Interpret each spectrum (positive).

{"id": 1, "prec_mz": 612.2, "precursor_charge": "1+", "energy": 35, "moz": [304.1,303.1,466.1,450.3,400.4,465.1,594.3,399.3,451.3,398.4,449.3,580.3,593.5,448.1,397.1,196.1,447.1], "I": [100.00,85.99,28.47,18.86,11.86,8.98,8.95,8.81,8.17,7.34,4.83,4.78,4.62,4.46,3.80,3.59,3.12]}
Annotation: Ion formula probably C27H31O16+. What was isolated is the M+1 isotope of that ion. (p = 0.67). Retention time: 20.2 min.

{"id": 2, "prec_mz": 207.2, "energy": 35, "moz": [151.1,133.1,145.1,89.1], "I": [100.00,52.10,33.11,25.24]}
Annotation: Ion formula probably C10H23O4+. This scan alone may not settle the call. Retention time: 25.0 min.

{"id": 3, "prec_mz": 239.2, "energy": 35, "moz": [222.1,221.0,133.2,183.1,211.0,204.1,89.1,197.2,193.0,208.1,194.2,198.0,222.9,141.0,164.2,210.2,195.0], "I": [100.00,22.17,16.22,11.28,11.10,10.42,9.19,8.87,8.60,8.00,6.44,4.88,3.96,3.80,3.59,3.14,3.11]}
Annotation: Ion formula probably C14H27N2O+. This scan alone may not settle the call. Retention time: 24.4 min.

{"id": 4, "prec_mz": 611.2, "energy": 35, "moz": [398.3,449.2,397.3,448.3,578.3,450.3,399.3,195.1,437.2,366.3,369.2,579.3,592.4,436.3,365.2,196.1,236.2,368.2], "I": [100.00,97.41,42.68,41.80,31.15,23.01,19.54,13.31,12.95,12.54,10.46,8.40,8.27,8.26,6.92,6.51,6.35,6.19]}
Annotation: Ion formula probably C27H31O16+. This scan alone may not settle the call. Retention time: 20.3 min.

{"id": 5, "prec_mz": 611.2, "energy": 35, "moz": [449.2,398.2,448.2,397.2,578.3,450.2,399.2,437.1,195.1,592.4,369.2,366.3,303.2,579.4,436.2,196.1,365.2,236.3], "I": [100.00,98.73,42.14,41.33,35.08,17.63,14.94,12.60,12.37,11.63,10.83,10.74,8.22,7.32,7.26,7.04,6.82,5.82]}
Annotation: Ion formula probably C27H31O16+. This scan alone may not settle the call. Retention time: 20.3 min.

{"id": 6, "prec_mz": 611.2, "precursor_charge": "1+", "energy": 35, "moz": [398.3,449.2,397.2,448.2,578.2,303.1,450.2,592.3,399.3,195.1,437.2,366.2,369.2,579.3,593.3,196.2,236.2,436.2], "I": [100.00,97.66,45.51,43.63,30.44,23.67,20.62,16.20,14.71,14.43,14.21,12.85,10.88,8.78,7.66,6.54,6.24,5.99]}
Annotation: Ion formula probably C27H31O16+. This scan alone may not settle the call. Retention time: 20.3 min.

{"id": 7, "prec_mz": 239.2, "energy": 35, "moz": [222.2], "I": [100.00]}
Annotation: Ion formula probably C14H27N2O+. This scan alone may not settle the call. Retention time: 24.3 min.

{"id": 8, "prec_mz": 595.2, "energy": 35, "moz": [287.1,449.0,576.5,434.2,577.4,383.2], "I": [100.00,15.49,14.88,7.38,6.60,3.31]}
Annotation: Composition C27H31O15+; not identified further. Class: Flavonoids. This scan alone may not settle the call. (p = 0.92). Retention time: 21.2 min.
Ranked candidates: 39% Cyanidin-3-O-rutinoside, CC1OC(OCC2OC(Oc3cc4c(O)cc(O)cc4[o+]c3-c3ccc(O)c(O)c3)C(O)C(O)C2O)C(O)C(O)C1O as [M]+; 3% kaempferol-3-O-rutinoside, CC1OC(OCC2OC(Oc3c(-c4ccc(O)cc4)oc4cc(O)cc(O)c4c3=O)C(O)C(O)C2O)C(O)C(O)C1O as [M+H]+; 3% CC1OC(OC2C(CO)OC(Oc3cc4c(O)cc(O)cc4[o+]c3-c3ccc(O)c(O)c3)C(O)C2O)C(O)C(O)C1O as [M]+; 3% CC1OC(OC2C(Oc3cc4c(O)cc(O)cc4[o+]c3-c3ccc(O)c(O)c3)OC(CO)C(O)C2O)C(O)C(O)C1O as [M]+; 52% not listed

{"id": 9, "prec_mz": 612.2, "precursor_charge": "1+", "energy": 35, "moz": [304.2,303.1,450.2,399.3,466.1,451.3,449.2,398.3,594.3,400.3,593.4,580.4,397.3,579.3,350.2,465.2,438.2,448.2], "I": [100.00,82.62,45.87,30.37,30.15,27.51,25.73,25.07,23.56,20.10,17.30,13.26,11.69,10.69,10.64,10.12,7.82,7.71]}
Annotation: Ion formula probably C27H31O16+. What was isolated is the M+1 isotope of that ion. Retention time: 20.2 min.

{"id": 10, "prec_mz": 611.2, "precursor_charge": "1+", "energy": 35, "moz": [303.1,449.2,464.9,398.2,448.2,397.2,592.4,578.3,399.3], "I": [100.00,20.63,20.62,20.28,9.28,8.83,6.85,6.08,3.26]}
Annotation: Ion formula probably C27H31O16+. This scan alone may not settle the call. Retention time: 20.2 min.

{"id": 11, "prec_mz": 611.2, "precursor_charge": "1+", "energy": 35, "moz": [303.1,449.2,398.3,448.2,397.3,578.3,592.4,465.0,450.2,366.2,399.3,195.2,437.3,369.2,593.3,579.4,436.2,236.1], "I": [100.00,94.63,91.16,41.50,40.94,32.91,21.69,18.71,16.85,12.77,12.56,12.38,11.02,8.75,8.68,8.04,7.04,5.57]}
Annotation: Ion formula probably C27H31O16+. This scan alone may not settle the call. Retention time: 20.2 min.

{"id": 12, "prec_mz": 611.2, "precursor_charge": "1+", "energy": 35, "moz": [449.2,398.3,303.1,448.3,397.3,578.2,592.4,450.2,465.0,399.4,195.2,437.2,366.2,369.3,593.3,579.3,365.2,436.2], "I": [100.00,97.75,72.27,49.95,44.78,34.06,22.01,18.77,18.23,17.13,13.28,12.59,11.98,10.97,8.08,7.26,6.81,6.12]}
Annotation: Ion formula probably C27H31O16+. This scan alone may not settle the call. Retention time: 20.2 min.

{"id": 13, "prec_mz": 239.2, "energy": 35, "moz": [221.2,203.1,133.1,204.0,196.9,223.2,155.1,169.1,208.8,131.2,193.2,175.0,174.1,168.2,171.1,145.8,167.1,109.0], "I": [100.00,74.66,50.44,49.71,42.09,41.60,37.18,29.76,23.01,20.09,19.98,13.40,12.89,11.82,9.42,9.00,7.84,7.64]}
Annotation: Ion formula probably C14H27N2O+. This scan alone may not settle the call. Retention time: 24.1 min.

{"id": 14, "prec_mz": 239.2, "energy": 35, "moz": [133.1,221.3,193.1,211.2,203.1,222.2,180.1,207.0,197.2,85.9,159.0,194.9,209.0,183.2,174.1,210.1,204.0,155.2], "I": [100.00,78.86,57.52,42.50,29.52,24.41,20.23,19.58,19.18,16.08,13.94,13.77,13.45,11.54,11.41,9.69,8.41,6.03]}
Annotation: Ion formula probably C14H27N2O+. This scan alone may not settle the call. Retention time: 24.1 min.

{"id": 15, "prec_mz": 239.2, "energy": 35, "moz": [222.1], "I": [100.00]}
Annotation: Ion formula probably C14H27N2O+. This scan alone may not settle the call. Retention time: 24.3 min.

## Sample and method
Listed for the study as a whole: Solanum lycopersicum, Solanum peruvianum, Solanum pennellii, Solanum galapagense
MS platform: LTQ-FT (Thermo Fisher Scientific)
This injection: tissue: fruit; cultivar: Furikoma; organism: Solanum lycopersicum
Study: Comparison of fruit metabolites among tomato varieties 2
